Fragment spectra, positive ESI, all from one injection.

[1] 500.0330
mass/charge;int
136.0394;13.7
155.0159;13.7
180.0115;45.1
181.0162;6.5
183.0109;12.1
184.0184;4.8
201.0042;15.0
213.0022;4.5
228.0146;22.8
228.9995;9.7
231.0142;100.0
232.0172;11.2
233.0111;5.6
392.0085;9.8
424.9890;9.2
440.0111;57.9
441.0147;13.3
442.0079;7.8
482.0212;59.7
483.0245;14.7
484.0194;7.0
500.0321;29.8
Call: Precursor loses H2O to 482.0212, C2H4O2 to 440.0111. RT = 8.9 min

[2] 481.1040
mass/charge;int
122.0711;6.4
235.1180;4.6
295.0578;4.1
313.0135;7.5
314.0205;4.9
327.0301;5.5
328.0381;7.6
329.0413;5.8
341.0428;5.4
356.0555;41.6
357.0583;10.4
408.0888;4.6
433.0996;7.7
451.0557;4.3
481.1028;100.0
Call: Precursor loses CH4S to 433.0996. Fragments with one fitting formula: 122.0711 C6H8N3+. RT = 5.3 min

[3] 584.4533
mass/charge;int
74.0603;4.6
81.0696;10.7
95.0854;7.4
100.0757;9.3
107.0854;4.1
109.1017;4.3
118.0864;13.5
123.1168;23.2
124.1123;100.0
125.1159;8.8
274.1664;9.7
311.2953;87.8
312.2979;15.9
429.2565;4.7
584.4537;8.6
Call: Fragments with one fitting formula: 124.1123 C8H14N+, 123.1168 C9H15+, 118.0864 C5H12NO2+, 100.0757 C5H10NO+, 95.0854 C7H11+, 81.0696 C6H9+. RT = 19.6 min

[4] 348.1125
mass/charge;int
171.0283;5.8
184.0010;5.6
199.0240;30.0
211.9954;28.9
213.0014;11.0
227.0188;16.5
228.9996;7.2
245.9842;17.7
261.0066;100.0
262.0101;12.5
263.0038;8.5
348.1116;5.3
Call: Not annotated. RT = 7.2 min

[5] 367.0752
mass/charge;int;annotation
290.0512;5.2;
303.0593;76.3;C18H11N2OS+ (CH2O2 + H2O lost)
304.0613;16.1;
321.0687;63.0;C18H13N2O2S+ (CH2O2 lost)
322.0725;12.1;
349.0632;8.3;C19H13N2O3S+ (H2O lost)
367.0742;100.0;C19H15N2O4S+ precursor
Call: C19H15N2O4S+; most likely C19H14N2O4S as [M+H]+. No structure assigned. RT = 7.1 min

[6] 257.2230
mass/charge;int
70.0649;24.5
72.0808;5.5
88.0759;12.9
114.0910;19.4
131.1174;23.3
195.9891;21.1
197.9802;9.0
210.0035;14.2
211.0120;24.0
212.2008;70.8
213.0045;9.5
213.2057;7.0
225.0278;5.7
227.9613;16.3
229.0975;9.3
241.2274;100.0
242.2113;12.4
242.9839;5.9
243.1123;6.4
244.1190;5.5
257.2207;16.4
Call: Precursor loses CH3NO to 212.2008. Fragments with one fitting formula: 131.1174 C6H15N2O+, 114.0910 C6H12NO+, 88.0759 C4H10NO+, 72.0808 C4H10N+, 70.0649 C4H8N+. Possible markers: 70.0649 (proline immonium). Formula candidates: C14H29N2O2+ 0.28. RT = 7.2 min

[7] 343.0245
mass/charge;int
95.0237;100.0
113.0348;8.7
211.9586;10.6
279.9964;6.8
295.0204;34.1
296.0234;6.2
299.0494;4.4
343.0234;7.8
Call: Precursor loses CH4S to 295.0204. Fragments with one fitting formula: 113.0348 C4H5N2O2+, 95.0237 C4H3N2O+. RT = 4.7 min

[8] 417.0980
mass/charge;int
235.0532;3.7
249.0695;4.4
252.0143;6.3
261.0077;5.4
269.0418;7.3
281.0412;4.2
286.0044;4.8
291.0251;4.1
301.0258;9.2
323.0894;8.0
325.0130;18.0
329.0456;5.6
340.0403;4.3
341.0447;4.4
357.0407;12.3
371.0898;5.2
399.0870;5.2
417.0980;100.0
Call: Precursor loses H2O to 399.0870. RT = 7.1 min

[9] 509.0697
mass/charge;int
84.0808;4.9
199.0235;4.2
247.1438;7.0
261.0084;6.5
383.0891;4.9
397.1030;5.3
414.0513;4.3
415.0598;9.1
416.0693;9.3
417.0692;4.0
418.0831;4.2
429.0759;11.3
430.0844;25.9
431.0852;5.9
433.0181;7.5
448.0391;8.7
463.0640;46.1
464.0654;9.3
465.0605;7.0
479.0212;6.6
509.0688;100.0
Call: Precursor loses CH2O2 to 463.0640. Fragments with one fitting formula: 84.0808 C5H10N+. RT = 8.0 min

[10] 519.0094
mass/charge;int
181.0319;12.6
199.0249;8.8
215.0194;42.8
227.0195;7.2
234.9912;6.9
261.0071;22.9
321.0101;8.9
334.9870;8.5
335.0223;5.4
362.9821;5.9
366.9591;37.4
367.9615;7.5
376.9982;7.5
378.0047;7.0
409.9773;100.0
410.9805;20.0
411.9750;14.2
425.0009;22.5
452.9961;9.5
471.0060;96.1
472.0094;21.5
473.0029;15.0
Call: Precursor loses CH2O2 to 473.0029, CH4S to 471.0060. RT = 10.7 min

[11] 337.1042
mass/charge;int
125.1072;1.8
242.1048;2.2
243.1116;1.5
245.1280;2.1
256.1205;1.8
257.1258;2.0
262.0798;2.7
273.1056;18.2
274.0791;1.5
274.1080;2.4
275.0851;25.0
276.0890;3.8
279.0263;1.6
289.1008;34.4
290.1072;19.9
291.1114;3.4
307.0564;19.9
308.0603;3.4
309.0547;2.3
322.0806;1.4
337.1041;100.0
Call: Precursor loses CH4S to 289.1008. Formula candidates: C16H21N2O2S2+ 0.66. If right, neutral C16H20N2O2S2, [M+H]+. Under C16H21N2O2S2+: assigned ions: 307.0564 C14H15N2O2S2+, 289.1008 C15H17N2O2S+, 279.0263 C12H11N2O2S2+, 275.0851 C14H15N2O2S+, 273.1056 C15H17N2OS+, 245.1280 C14H17N2O2+, 243.1116 C14H15N2O2+, 125.1072 C7H13N2+. RT = 8.2 min

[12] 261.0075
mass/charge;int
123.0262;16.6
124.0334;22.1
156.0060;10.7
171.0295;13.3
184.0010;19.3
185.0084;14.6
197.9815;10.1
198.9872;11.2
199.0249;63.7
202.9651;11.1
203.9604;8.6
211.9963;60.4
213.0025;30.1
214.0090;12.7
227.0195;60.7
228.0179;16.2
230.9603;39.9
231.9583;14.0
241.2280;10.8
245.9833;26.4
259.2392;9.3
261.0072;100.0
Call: Precursor loses H2S to 227.0195. RT = 7.3 min

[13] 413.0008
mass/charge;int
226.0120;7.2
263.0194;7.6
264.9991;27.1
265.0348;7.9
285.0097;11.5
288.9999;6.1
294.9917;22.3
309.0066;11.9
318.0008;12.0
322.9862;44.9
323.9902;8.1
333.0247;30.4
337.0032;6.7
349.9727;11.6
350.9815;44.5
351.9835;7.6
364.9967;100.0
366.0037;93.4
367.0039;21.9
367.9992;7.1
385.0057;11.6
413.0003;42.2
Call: Likely metal adduct ion. RT = 12.0 min

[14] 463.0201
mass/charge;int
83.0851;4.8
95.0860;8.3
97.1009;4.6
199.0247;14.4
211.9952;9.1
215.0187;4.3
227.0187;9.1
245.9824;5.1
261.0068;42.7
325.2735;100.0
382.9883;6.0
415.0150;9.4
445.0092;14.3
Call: Precursor loses H2O to 445.0092. Fragments with one fitting formula: 95.0860 C7H11+. RT = 11.2 min

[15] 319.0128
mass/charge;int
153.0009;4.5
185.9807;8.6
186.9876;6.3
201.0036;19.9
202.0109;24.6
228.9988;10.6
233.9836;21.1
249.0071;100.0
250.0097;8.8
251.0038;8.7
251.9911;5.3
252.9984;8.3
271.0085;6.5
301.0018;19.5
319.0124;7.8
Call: Reads as iron adduct ion (FeC13H13NO5+). RT = 7.8 min

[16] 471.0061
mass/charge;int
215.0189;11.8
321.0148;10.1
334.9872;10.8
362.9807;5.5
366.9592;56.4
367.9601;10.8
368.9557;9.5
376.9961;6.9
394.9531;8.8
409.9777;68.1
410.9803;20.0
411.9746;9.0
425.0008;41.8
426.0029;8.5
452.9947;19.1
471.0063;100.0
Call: Likely inorganic or metal-containing ion. RT = 10.7 min

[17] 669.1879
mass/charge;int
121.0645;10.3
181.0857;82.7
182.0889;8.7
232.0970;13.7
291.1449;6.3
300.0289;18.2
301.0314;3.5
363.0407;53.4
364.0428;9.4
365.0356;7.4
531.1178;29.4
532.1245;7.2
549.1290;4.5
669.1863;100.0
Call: Fragments with one fitting formula: 121.0645 C8H9O+. Formula candidates: C23H39N2NaO17P+ 0.19. RT = 8.8 min

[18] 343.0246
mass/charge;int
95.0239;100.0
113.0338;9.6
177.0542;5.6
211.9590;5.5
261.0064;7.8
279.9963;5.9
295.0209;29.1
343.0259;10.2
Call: Precursor loses CH4S to 295.0209. Fragments with one fitting formula: 113.0338 C4H5N2O2+, 95.0239 C4H3N2O+. RT = 5.5 min

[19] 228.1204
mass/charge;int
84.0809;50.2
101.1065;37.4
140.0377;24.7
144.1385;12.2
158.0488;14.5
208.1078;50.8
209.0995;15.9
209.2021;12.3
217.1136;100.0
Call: Fragments with one fitting formula: 144.1385 C8H18NO+, 84.0809 C5H10N+. Possible markers: 84.0809 (lysine or pipecolate immonium). RT = 9.5 min

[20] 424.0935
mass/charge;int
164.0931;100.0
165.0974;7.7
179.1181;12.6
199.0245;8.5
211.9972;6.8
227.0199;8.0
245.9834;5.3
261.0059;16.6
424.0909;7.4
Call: Fragments with one fitting formula: 164.0931 C7H10N5+. Formula candidates: C17H20ClN5O4P+ 0.22. RT = 6.6 min

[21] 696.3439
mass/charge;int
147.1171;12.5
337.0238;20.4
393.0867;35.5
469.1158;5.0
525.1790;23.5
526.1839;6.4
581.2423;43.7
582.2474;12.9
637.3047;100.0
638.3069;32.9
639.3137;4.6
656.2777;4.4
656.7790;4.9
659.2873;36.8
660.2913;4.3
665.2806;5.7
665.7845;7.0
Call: Fragments with one fitting formula: 147.1171 C11H15+. Formula candidates: C44H46N3O5+ 0.10. RT = 15.8 min

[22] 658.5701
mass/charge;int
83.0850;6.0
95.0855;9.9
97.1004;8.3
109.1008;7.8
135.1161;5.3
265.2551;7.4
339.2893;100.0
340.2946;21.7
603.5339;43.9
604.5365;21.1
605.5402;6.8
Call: Fragments with one fitting formula: 135.1161 C10H15+, 109.1008 C8H13+, 97.1004 C7H13+, 95.0855 C7H11+, 83.0850 C6H11+. RT = 19.0 min

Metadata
Organism or sample type: Burkholderia
Acquired on: impact
Preparation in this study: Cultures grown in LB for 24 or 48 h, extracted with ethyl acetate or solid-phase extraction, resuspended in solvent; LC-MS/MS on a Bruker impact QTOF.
Medium: LB
Extract: ethyl acetate
Strain: Burkholderia cenocepacia K56-2
Genotype: hmgA variant
Dataset: Burkholderia trimethoprim LB
Accession: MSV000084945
